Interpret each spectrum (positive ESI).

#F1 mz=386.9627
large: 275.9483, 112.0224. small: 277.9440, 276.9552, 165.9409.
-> Reads as inorganic or metal-containing ion. (p = 0.80). RT 87 s.

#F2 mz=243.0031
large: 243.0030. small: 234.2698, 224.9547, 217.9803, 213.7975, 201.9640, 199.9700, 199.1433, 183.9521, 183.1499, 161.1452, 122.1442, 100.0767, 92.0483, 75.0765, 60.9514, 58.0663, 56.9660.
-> Reads as inorganic or metal-containing ion. (p = 0.80). RT 87 s.

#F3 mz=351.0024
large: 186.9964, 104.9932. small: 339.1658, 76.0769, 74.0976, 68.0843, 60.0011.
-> Reads as salt cluster ion (C8H12O8Na5+). (p = 0.60). RT 82 s.

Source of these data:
Source: Homo sapiens
Instrument: Q Exactive
Material: cultured cells
Project: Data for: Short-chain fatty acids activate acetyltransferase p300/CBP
